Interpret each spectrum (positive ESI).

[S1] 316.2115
102.091	100	C5H12NO+
316.212	83	C16H30NO5+ precursor
123.117	27	C9H15+
116.107	11	C6H14NO+
62.060	6	C2H8NO+
216.123	6	C10H18NO4+
81.070	6	C6H9+
Annotation: Tentatively COC(=O)CCC(=O)OCCN1C(C)(C)CC(O)CC1(C)C or a related isomer (C16H29NO5, [M+H]+). Likely class: Fatty Acyls. It comes off at 2.4 min.
Structure candidates for C16H29NO5 [M+H]+, most likely first: 0.21 COC(=O)CCC(=O)OCCN1C(C)(C)CC(O)CC1(C)C; 0.06 C=C(CC(=O)OC)OOCCN1C(C)(C)CC(O)CC1(C)C; 0.05 COC(=O)CCC(=O)OCCN1C(C)(C)CCC(O)C1(C)C; 0.03 COC(=O)CCC(=O)OC1CC(C)(C)N(CCO)C(C)(C)C1 (in silico); 0.65 none of these

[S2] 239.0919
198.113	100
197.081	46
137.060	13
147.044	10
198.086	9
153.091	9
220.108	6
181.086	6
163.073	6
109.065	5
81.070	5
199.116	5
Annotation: Likely formula C12H14O5 ([M+H]+, ion C12H15O5+). Much of the strong signal is not assigned to this ion. It comes off at 2.6 min.

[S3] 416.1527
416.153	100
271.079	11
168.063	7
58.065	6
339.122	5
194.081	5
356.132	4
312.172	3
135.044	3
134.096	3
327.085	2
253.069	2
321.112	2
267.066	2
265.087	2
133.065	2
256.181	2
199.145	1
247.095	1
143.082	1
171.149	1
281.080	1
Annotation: Neutral losses: C2H4O2 to 356.132. By mass alone: 171.149 C9H19N2O+, 143.082 C6H11N2O2+, 134.096 C9H12N+, 58.065 C3H8N+. It comes off at 2.4 min.

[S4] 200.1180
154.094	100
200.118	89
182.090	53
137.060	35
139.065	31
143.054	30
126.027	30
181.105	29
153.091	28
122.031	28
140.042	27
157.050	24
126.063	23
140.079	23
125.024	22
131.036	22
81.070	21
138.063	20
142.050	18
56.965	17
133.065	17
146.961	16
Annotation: No annotation. It comes off at 2.6 min.

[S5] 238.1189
220.108	100	C11H14N3O2+ (H2O lost)
238.119	59	C11H16N3O3+ precursor
198.113	41	C10H16NO3+ (CN2 lost)
147.044	8	C9H7O2+ (C2H9N3O lost)
221.112	5
197.081	4
163.073	4
Annotation: Ion formula probably C11H16N3O3+. A better scan would help confirm this. It comes off at 2.5 min.

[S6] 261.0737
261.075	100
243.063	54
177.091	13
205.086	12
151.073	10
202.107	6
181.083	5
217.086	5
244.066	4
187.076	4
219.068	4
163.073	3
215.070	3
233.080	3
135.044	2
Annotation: Ion formula probably C14H13O5+. It comes off at 2.4 min.

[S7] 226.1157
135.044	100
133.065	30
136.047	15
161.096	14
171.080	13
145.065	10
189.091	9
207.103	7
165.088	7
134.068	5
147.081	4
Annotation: Likely formula C12H16O4 ([M+H]+, ion C12H17O4+). The selected precursor is its M+1 isotope peak. It comes off at 2.6 min.

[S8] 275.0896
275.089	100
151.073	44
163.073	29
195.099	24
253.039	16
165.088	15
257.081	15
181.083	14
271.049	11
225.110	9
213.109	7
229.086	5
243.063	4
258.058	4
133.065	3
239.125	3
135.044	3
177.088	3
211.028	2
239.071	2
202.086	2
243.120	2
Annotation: Formula candidates: C13H16NaO5+ (score 0.10, explains 54%). It comes off at 2.6 min.

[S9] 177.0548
133.065	100	C9H9O+ (CO2 lost)
177.055	97	C10H9O3+ precursor
159.117	72
131.049	65	C9H7O+ (CH2O2 lost)
105.070	47	C8H9+ (C2O3 lost)
159.044	44	C10H7O2+ (H2O lost)
131.086	36
159.081	36
149.060	29	C9H9O2+ (CO lost)
117.070	23
133.101	18
135.044	18	C8H7O2+ (C2H2O lost)
119.049	15	C8H7O+ (C2H2O2 lost)
107.049	13	C7H7O+ (C3H2O2 lost)
91.054	12	C7H7+ (C3H2O3 lost)
93.070	11	C7H9+ (C3O3 lost)
81.070	11
160.075	10
135.117	10
79.054	9	C6H7+ (C4H2O3 lost)
67.054	9
121.065	8	C8H9O+ (C2O2 lost)
Annotation: Likely formula C10H8O3 ([M+H]+, ion C10H9O3+). It comes off at 2.5 min.

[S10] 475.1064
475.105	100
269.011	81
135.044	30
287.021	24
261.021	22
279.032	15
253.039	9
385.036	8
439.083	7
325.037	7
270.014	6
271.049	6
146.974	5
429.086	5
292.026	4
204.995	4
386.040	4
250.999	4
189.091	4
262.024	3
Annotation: Likely metal adduct ion. It comes off at 2.6 min.

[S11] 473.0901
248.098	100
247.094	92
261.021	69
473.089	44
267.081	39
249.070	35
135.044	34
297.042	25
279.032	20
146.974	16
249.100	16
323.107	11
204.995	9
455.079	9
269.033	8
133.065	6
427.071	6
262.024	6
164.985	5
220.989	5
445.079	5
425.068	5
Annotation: Probably not a sample metabolite as such: calcium adduct ion, CaC17H25N2O9S+. It comes off at 2.4 min.

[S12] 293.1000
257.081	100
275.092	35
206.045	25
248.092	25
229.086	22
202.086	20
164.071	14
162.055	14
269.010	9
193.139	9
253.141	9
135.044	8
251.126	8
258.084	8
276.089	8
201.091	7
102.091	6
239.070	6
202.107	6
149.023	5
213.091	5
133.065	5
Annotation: Ion formula probably C13H18NaO6+. This ion alone may not settle the call. It comes off at 2.6 min.

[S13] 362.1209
362.121	100	C16H21NNaO7+ precursor
244.086	16
135.044	9	C8H7O2+
302.100	8	C14H17NNaO5+ (C2H4O2 lost)
133.065	6	C9H9O+
158.025	5
165.088	4	C8H14NaO2+
281.070	4
195.099	3	C9H16NaO3+
149.060	2	C9H9O2+
146.118	2	C7H16NO2+
187.075	2	C12H11O2+
299.081	2
157.017	2
263.059	2
205.086	2	C12H13O3+
227.068	2	C12H12NaO3+
151.073	2	C7H12NaO2+
250.067	1
251.075	1
131.002	1
189.091	1	C12H13O2+
Annotation: Likely formula C16H21NO7 ([M+Na]+, ion C16H21NNaO7+). This ion alone may not settle the call. It comes off at 2.6 min.

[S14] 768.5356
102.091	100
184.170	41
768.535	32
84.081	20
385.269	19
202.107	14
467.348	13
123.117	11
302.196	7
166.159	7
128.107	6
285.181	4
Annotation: By mass alone: 166.159 C11H20N+, 128.107 C7H14NO+, 123.117 C9H15+, 102.091 C5H12NO+, 84.081 C5H10N+. Possible markers: 84.081 (lysine or pipecolate immonium). It comes off at 2.7 min.

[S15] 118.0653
118.065	100	C8H8N+ precursor
91.054	56	C7H7+ (HCN lost)
95.049	29
72.081	29
53.039	10	C4H5+ (C4H3N lost)
105.045	7
100.112	5
58.065	4
59.073	4
55.055	3
115.054	3
72.045	3
100.076	3
87.044	2
Annotation: Ion formula probably C8H8N+. Likely class: Benzene and substituted derivatives. It comes off at 2.6 min.

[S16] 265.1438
244.086	100
135.044	55	C8H7O2+
133.065	40	C9H9O+
265.144	40	C15H21O4+ precursor
175.075	30	C11H11O2+ (C4H10O2 lost)
135.080	26	C9H11O+
247.133	25	C15H19O3+ (H2O lost)
203.107	23	C13H15O2+ (C2H6O2 lost)
161.096	21	C11H13O+
187.112	18	C13H15O+ (C2H6O3 lost)
175.112	16	C12H15O+ (C3H6O3 lost)
201.127	16	C14H17O+ (CH2O2 + H2O lost)
165.091	15	C10H13O2+
105.070	15	C8H9+
119.086	15	C9H11+
159.080	14	C11H11O+
229.122	14	C15H17O2+ (2 H2O lost)
159.117	13	C12H15+
147.080	13	C10H11O+
217.122	12	C14H17O2+ (CH4O2 lost)
263.059	11
121.065	11	C8H9O+
Annotation: Likely formula C15H20O4 ([M+H]+, ion C15H21O4+). It comes off at 2.6 min.

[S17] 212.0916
135.044	100	C8H7O2+ (C2H7NO2 lost)
151.073	58
57.070	40	C4H9+
170.081	13	C8H12NO3+ (C2H2O lost)
171.080	12
193.122	7
85.065	7	C5H9O+
165.089	7
81.070	6	C6H9+
212.091	5	C10H14NO4+ precursor
128.034	5
175.112	5
136.048	5
70.065	5
69.070	5	C5H9+
195.065	4	C10H11O4+ (NH3 lost)
163.112	4
143.086	4
181.122	4
Annotation: Likely formula C10H10O4 ([M+NH4]+, ion C10H14NO4+). It comes off at 2.4 min.
Structure candidates for C10H10O4 [M+NH4]+, most likely first: 0.14 Piperonyl acetate, CC(=O)OCc1ccc2c(c1)OCO2; 0.86 none of these

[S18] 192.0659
146.060	100	C9H8NO+ (CH2O2 lost)
174.055	30	C10H8NO2+ (H2O lost)
147.044	28	C9H7O2+ (CH3NO lost)
192.064	27	C10H10NO3+ precursor
151.039	26	C8H7O3+ (C2H3N lost)
147.062	5
175.039	4	C10H7O3+ (NH3 lost)
Annotation: Likely (2-oxo-2,3-dihydro-1H-indol-3-yl)acetic acid, O=C(O)CC1C(O)=Nc2ccccc21 (C10H9NO3, [M+H]+). Likely class: Indoles and derivatives. It comes off at 2.4 min.
Structure candidates for C10H9NO3 [M+H]+, most likely first: 0.74 (2-oxo-2,3-dihydro-1H-indol-3-yl)acetic acid, O=C(O)CC1C(O)=Nc2ccccc21; 0.03 4-hydroxy-1,2-dihydroquinoline-2-carboxylic acid, O=C(O)C1C=C(O)c2ccccc2N1; 0.23 none of these

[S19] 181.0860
181.085	100	C10H13O3+ precursor
151.073	61
123.044	43	C7H7O2+ (C3H6O lost)
121.065	25	C8H9O+ (C2H4O2 lost)
163.075	23	C10H11O2+ (H2O lost)
133.065	18	C9H9O+ (CH4O2 lost)
135.081	16	C9H11O+ (CH2O2 lost)
135.044	16	C8H7O2+ (C2H6O lost)
93.070	13	C7H9+ (C3H4O3 lost)
95.049	10	C6H7O+ (C4H6O2 lost)
107.086	9	C8H11+ (C2H2O3 lost)
120.044	9
139.075	9	C8H11O2+ (C2H2O lost)
163.112	9
163.039	8
164.070	6
121.101	6
79.054	6	C6H7+
117.070	5	C9H9+ (CH2O2 + H2O lost)
84.056	5
107.049	5	C7H7O+ (C3H6O2 lost)
97.065	4	C6H9O+ (C4H4O2 lost)
Annotation: Likely formula C10H12O3 ([M+H]+, ion C10H13O3+). It comes off at 2.5 min.

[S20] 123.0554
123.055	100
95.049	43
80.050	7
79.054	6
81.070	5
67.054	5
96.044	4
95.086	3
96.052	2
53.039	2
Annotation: The ion is C6H7N2O+. It comes off at 2.7 min.

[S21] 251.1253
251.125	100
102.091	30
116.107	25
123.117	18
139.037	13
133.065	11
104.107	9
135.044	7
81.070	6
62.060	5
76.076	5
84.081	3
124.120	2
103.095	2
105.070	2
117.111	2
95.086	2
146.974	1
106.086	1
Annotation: Ion formula probably C12H20NaO4+. This ion alone may not settle the call. It comes off at 2.5 min.

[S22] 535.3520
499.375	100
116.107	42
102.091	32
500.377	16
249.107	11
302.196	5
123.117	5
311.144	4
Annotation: Neutral losses: HCl to 499.375. By mass alone: 116.107 C6H14NO+, 102.091 C5H12NO+. It comes off at 2.5 min.

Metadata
Species: Alternaria
Mass spectrometer: Q Exactive
Material: fungal culture extract
Time: 3 weeks
Extract: ethyl acetate
Method: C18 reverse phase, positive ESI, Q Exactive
Study: Chemical and Genetic Fungal Diversity
MassIVE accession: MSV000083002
